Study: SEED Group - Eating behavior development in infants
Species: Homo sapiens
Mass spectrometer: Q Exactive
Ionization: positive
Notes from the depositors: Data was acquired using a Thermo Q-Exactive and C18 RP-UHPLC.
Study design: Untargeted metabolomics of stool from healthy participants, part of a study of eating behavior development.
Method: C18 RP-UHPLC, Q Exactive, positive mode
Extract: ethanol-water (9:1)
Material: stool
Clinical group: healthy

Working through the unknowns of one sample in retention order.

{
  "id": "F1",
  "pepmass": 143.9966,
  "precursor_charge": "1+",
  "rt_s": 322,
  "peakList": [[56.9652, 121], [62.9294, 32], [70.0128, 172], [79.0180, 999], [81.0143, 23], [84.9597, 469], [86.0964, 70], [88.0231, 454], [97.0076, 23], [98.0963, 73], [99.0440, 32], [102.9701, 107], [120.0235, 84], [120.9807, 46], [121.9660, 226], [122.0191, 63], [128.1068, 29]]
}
Small ions: 79.0180 C5H3O+.

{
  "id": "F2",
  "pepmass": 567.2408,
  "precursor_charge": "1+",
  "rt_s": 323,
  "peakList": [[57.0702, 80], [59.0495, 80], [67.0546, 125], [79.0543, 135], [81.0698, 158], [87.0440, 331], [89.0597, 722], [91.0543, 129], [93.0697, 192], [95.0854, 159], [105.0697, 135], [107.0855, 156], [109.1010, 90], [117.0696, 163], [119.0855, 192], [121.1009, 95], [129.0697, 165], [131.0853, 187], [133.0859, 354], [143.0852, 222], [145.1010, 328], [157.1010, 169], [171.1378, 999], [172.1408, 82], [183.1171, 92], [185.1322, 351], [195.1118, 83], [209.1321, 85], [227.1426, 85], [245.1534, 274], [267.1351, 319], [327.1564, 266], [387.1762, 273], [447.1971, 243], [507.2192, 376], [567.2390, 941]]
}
Best ion formula, uncertain: C26H40NaO12+.
Peak assignments: 567.2390 C26H40NaO12+ (precursor); 507.2192 C24H36NaO10+ loss of C2H4O2; 447.1971 C22H32NaO8+ loss of C4H8O4; 387.1762 C20H28NaO6+ loss of C6H12O6; 327.1564 C18H24NaO4+; 267.1351 C16H20NaO2+; 245.1534 C16H21O2+; 227.1426 C16H19O+; 209.1321 C16H17+; 185.1322 C14H17+; 183.1171 C14H15+; 171.1378 C10H19O2+; 157.1010 C12H13+; 145.1010 C11H13+; 143.0852 C11H11+; 131.0853 C10H11+; 129.0697 C10H9+; 121.1009 C9H13+; 119.0855 C9H11+; 117.0696 C9H9+; 109.1010 C8H13+; 107.0855 C8H11+; 105.0697 C8H9+; 95.0854 C7H11+; 93.0697 C7H9+; 91.0543 C7H7+; 89.0597 C4H9O2+; 87.0440 C4H7O2+; 81.0698 C6H9+; 79.0543 C6H7+; 67.0546 C5H7+; 59.0495 C3H7O+; 57.0702 C4H9+

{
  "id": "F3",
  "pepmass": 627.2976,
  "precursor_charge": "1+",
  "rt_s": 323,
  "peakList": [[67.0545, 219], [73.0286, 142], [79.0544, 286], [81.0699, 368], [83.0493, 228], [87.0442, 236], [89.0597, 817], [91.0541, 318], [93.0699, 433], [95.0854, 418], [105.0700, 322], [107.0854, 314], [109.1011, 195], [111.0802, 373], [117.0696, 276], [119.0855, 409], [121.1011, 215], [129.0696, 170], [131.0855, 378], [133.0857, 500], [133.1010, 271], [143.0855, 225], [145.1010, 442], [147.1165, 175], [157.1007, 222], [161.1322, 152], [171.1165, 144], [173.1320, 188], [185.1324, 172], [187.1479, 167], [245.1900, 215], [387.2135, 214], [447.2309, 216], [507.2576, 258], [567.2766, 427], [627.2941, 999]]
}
Losses from the precursor: C2H4O2 to 567.2766. Small ions: 173.1320 C13H17+, 171.1165 C13H15+, 161.1322 C12H17+, 157.1007 C12H13+, 147.1165 C11H15+, 145.1010 C11H13+, 143.0855 C11H11+, 131.0855 C10H11+, 129.0696 C10H9+, 121.1011 C9H13+, 119.0855 C9H11+, 117.0696 C9H9+, 111.0802 C7H11O+, 109.1011 C8H13+, 107.0854 C8H11+, 105.0700 C8H9+, 95.0854 C7H11+, 93.0699 C7H9+, 91.0541 C7H7+, 89.0597 C4H9O2+, 87.0442 C4H7O2+, 83.0493 C5H7O+, 81.0699 C6H9+, 79.0544 C6H7+, 73.0286 C3H5O2+, 67.0545 C5H7+.

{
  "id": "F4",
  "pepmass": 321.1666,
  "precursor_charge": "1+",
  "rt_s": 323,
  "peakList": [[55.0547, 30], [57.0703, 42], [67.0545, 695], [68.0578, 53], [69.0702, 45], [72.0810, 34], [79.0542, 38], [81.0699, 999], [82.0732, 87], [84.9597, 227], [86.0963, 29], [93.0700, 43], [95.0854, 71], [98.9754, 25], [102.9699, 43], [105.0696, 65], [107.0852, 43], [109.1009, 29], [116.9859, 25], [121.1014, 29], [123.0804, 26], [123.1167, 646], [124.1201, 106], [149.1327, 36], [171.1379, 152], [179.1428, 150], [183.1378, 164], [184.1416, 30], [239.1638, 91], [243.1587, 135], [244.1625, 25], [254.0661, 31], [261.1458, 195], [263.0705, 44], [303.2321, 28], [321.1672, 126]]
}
Ion C16H26NaO5+, likely [M+Na]+ of C16H26O5; structure open.
Peak assignments: 321.1672 C16H26NaO5+ (precursor); 261.1458 C14H22NaO3+ loss of C2H4O2; 243.1587 C13H23O4+ loss of C3H3NaO; 239.1638 C14H23O3+ loss of C2H3NaO2; 183.1378 C11H19O2+ loss of C5H7NaO3; 179.1428 C12H19O+ loss of C4H7NaO4; 171.1379 C10H19O2+ loss of C6H7NaO3; 123.1167 C9H15+ loss of C7H11NaO5; 107.0852 C8H11+; 105.0696 C8H9+; 95.0854 C7H11+; 93.0700 C7H9+; 81.0699 C6H9+; 69.0702 C5H9+; 67.0545 C5H7+; 57.0703 C4H9+

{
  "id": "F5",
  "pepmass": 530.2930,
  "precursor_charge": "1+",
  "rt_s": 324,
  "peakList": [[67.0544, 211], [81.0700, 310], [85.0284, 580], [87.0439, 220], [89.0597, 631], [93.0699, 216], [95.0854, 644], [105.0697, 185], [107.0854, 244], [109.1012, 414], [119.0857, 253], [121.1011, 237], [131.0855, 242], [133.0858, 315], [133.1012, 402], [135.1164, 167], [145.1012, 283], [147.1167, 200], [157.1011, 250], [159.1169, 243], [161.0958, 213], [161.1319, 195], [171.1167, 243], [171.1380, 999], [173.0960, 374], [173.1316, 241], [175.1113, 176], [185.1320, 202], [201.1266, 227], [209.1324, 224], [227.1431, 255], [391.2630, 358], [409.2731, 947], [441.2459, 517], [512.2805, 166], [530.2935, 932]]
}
Best ion formula, uncertain: C26H44NO10+. This ion alone may not settle the call.
Peak assignments: 530.2935 C26H44NO10+ (precursor); 227.1431 C16H19O+; 209.1324 C16H17+; 201.1266 C14H17O+; 185.1320 C14H17+; 175.1113 C12H15O+; 173.1316 C13H17+; 173.0960 C12H13O+; 171.1380 C10H19O2+; 171.1167 C13H15+; 161.1319 C12H17+; 161.0958 C11H13O+; 159.1169 C12H15+; 157.1011 C12H13+; 147.1167 C11H15+; 145.1012 C11H13+; 135.1164 C10H15+; 131.0855 C10H11+; 121.1011 C9H13+; 119.0857 C9H11+; 109.1012 C8H13+; 107.0854 C8H11+; 105.0697 C8H9+; 95.0854 C7H11+; 93.0699 C7H9+; 89.0597 C4H9O2+; 87.0439 C4H7O2+; 85.0284 C4H5O2+; 81.0700 C6H9+; 67.0544 C5H7+

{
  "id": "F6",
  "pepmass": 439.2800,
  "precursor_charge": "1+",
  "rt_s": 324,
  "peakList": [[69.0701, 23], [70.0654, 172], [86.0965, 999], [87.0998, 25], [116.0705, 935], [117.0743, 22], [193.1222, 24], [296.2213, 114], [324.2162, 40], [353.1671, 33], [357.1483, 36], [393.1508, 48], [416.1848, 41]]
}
Best ion formula, uncertain: C23H39N2O6+.
Ranked candidates for C23H38N2O6 [M+H]+: 17% CCC(C)C(NC(=O)CC1CCC(=O)C1CCCCCO)C(=O)N1CCCC1C(=O)O (in silico); 83% none of these
Peak assignments: 324.2162 C18H30NO4+ loss of C5H9NO2; 296.2213 C17H30NO3+ loss of C6H9NO3; 116.0705 C5H10NO2+; 86.0965 C5H12N+; 70.0654 C4H8N+

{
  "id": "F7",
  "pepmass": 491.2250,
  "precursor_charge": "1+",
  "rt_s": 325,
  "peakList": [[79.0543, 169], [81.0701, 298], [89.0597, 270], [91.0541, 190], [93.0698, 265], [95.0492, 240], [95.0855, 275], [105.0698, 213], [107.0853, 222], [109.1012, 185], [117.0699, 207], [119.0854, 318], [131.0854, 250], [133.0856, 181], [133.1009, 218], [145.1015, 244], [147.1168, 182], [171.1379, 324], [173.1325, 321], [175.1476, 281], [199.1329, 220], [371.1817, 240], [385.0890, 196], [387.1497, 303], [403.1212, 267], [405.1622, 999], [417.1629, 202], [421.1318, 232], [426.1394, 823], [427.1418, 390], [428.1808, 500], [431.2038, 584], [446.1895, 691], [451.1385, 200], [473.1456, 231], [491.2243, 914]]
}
Ion C24H36NaO9+, likely [M+Na]+ of C24H36O9; structure open.
Peak assignments: 491.2243 C24H36NaO9+ (precursor); 446.1895 C22H31NaO8+•; 431.2038 C22H32NaO7+ loss of C2H4O2; 371.1817 C20H28NaO5+ loss of C4H8O4; 199.1329 C11H19O3+; 175.1476 C13H19+; 173.1325 C13H17+; 171.1379 C10H19O2+; 147.1168 C11H15+; 145.1015 C11H13+; 131.0854 C10H11+; 119.0854 C9H11+; 117.0699 C9H9+; 109.1012 C8H13+; 107.0853 C8H11+; 105.0698 C8H9+; 95.0855 C7H11+; 95.0492 C6H7O+; 93.0698 C7H9+; 91.0541 C7H7+; 89.0597 C4H9O2+; 81.0701 C6H9+; 79.0543 C6H7+

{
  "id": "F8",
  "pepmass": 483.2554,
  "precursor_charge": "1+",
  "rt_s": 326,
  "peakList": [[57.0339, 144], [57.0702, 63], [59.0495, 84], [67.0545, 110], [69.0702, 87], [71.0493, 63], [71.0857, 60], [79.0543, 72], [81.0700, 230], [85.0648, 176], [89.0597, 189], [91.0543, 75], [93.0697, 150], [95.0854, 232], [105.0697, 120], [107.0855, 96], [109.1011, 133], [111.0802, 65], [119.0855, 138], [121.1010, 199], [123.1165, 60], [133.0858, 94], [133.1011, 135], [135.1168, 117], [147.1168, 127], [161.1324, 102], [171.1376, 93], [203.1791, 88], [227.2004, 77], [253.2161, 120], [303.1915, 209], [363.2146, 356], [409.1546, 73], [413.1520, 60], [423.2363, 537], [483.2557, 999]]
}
Best ion formula, uncertain: C23H40NaO9+.
Peak assignments: 483.2557 C23H40NaO9+ (precursor); 423.2363 C21H36NaO7+ loss of C2H4O2; 363.2146 C19H32NaO5+ loss of C4H8O4; 253.2161 C16H29O2+; 227.2004 C14H27O2+; 203.1791 C15H23+; 171.1376 C10H19O2+; 161.1324 C12H17+; 147.1168 C11H15+; 135.1168 C10H15+; 123.1165 C9H15+; 121.1010 C9H13+; 119.0855 C9H11+; 111.0802 C7H11O+; 109.1011 C8H13+; 107.0855 C8H11+; 105.0697 C8H9+; 95.0854 C7H11+; 93.0697 C7H9+; 91.0543 C7H7+; 89.0597 C4H9O2+; 85.0648 C5H9O+; 81.0700 C6H9+; 79.0543 C6H7+; 71.0857 C5H11+; 71.0493 C4H7O+; 69.0702 C5H9+; 67.0545 C5H7+; 59.0495 C3H7O+; 57.0702 C4H9+; 57.0339 C3H5O+

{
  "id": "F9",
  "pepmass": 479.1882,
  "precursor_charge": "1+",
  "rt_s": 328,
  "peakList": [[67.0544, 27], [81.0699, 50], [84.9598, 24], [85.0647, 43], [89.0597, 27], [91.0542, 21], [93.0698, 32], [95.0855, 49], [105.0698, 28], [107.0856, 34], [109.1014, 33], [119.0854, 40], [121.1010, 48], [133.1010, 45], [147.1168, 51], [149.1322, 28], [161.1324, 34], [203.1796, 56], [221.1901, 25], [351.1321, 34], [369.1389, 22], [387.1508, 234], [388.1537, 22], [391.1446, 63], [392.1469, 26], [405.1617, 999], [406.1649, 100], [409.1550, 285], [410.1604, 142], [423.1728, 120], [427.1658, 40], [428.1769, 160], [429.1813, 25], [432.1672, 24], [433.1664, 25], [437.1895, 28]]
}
Small ions: 147.1168 C11H15+, 81.0699 C6H9+.

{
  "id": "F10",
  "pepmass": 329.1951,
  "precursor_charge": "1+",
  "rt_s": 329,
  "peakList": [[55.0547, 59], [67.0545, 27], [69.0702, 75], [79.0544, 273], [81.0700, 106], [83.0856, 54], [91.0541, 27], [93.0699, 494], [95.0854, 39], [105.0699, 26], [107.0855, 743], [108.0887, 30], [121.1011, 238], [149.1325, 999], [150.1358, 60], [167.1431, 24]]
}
Ion C17H29O6+, likely [M+H]+ of C17H28O6; structure open. Likely class: Carboxylic acids and derivatives.
Peak assignments: 149.1325 C11H17+ loss of C6H12O6; 121.1011 C9H13+; 107.0855 C8H11+; 93.0699 C7H9+; 83.0856 C6H11+; 81.0700 C6H9+; 79.0544 C6H7+; 69.0702 C5H9+; 55.0547 C4H7+

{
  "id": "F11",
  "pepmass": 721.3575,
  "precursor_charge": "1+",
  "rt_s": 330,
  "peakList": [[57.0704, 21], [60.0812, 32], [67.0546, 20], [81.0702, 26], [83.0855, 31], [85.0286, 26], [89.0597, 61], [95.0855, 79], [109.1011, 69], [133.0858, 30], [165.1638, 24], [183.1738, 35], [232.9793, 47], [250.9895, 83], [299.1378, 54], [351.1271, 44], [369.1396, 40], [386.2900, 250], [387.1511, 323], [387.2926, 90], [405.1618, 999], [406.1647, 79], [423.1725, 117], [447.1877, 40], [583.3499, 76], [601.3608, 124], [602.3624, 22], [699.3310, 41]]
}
Small ions: 109.1011 C8H13+, 95.0855 C7H11+, 89.0597 C4H9O2+.

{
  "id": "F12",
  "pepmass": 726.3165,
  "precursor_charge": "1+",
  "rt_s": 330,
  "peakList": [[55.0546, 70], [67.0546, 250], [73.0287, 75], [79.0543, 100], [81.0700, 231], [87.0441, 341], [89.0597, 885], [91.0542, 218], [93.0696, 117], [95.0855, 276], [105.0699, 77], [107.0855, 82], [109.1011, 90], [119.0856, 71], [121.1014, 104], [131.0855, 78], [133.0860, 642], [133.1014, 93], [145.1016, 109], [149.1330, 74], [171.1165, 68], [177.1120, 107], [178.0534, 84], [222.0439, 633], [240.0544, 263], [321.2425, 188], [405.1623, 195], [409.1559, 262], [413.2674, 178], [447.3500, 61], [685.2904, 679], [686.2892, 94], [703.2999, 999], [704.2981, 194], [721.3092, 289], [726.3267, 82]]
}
Small ions: 171.1165 C13H15+, 149.1330 C11H17+, 145.1016 C11H13+, 131.0855 C10H11+, 121.1014 C9H13+, 119.0856 C9H11+, 109.1011 C8H13+, 107.0855 C8H11+, 105.0699 C8H9+, 95.0855 C7H11+, 93.0696 C7H9+, 91.0542 C7H7+, 89.0597 C4H9O2+, 87.0441 C4H7O2+, 81.0700 C6H9+, 79.0543 C6H7+, 73.0287 C3H5O2+, 67.0546 C5H7+, 55.0546 C4H7+.

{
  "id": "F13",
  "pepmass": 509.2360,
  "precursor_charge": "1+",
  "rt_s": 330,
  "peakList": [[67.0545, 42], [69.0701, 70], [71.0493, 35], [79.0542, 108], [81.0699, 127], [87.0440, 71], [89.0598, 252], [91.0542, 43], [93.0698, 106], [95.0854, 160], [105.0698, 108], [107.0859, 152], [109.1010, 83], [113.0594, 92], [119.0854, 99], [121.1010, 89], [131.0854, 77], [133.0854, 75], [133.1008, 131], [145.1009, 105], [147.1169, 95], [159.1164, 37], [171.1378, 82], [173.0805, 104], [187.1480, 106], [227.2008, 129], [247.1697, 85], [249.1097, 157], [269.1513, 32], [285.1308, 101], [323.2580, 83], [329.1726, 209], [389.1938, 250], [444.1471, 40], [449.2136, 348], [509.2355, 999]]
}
Ion C24H38NaO10+, likely [M+Na]+ of C24H38O10; structure open.
Peak assignments: 509.2355 C24H38NaO10+ (precursor); 449.2136 C22H34NaO8+ loss of C2H4O2; 389.1938 C20H30NaO6+ loss of C4H8O4; 329.1726 C18H26NaO4+ loss of C6H12O6; 323.2580 C20H35O3+ loss of C4H3NaO7; 285.1308 C12H22NaO6+; 269.1513 C16H22NaO2+; 249.1097 C12H18NaO4+; 247.1697 C16H23O2+; 227.2008 C14H27O2+; 187.1480 C14H19+; 173.0805 C8H13O4+; 171.1378 C10H19O2+; 159.1164 C12H15+; 147.1169 C11H15+; 145.1009 C11H13+; 131.0854 C10H11+; 121.1010 C9H13+; 119.0854 C9H11+; 113.0594 C6H9O2+; 109.1010 C8H13+; 107.0859 C8H11+; 105.0698 C8H9+; 95.0854 C7H11+; 93.0698 C7H9+; 91.0542 C7H7+; 89.0598 C4H9O2+; 87.0440 C4H7O2+; 81.0699 C6H9+; 79.0542 C6H7+; 71.0493 C4H7O+; 69.0701 C5H9+; 67.0545 C5H7+

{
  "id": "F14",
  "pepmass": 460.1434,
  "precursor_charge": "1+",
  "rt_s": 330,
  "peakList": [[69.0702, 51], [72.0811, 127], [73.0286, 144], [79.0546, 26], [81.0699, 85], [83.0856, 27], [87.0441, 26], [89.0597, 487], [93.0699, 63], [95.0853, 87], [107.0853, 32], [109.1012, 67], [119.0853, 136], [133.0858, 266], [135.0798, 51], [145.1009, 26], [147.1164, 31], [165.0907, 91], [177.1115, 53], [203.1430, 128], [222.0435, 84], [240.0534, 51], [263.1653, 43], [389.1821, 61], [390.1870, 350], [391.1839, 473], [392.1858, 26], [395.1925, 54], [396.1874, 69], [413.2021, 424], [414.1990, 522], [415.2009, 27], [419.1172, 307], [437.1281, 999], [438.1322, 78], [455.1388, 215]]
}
Small ions: 119.0853 C9H11+, 109.1012 C8H13+, 95.0853 C7H11+, 93.0699 C7H9+, 89.0597 C4H9O2+, 81.0699 C6H9+, 73.0286 C3H5O2+, 72.0811 C4H10N+, 69.0702 C5H9+.

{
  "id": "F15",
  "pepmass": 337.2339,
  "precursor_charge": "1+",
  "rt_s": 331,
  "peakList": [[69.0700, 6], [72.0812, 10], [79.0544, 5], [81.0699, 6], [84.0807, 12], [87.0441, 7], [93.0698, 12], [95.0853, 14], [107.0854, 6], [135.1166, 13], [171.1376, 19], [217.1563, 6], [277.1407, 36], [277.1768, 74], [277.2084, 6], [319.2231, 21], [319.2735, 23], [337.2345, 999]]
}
Losses from the precursor: H2O to 319.2231. Small ions: 135.1166 C10H15+, 107.0854 C8H11+, 95.0853 C7H11+, 93.0698 C7H9+, 87.0441 C4H7O2+, 84.0807 C5H10N+, 81.0699 C6H9+, 79.0544 C6H7+, 72.0812 C4H10N+, 69.0700 C5H9+.

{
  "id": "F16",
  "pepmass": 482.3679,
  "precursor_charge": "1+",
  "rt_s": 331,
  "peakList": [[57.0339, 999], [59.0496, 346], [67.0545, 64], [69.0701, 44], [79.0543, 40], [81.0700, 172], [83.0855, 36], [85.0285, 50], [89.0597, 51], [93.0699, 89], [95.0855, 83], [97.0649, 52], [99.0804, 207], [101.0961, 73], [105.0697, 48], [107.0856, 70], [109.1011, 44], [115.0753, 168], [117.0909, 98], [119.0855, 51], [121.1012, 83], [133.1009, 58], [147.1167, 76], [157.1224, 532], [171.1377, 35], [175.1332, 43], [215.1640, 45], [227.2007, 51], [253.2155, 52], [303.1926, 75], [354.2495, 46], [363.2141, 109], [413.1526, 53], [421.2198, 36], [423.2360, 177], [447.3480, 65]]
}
Ion C24H52NO8+, likely [M+NH4]+ of C24H48O8; structure open.
Ranked candidates for C24H48O8 [M+NH4]+: 10% C=CCOCC(C)OCC(C)OCC(C)OCC(C)OCC(C)OCC(C)OCC(C)O (in silico); 8% 1,5,9,13,17,21,25,29-octaoxacyclodotriacontane, C1COCCCOCCCOCCCOCCCOCCCOCCCOCCCOC1; 82% none of these
Peak assignments: 354.2495 C16H36NO7+ loss of C8H16O; 253.2155 C16H29O2+; 227.2007 C14H27O2+; 215.1640 C12H23O3+; 175.1332 C9H19O3+; 157.1224 C9H17O2+; 147.1167 C11H15+; 121.1012 C9H13+; 119.0855 C9H11+; 117.0909 C6H13O2+; 115.0753 C6H11O2+; 109.1011 C8H13+; 107.0856 C8H11+; 105.0697 C8H9+; 101.0961 C6H13O+; 99.0804 C6H11O+; 97.0649 C6H9O+; 95.0855 C7H11+; 93.0699 C7H9+; 89.0597 C4H9O2+; 85.0285 C4H5O2+; 81.0700 C6H9+; 69.0701 C5H9+; 67.0545 C5H7+; 59.0496 C3H7O+; 57.0339 C3H5O+
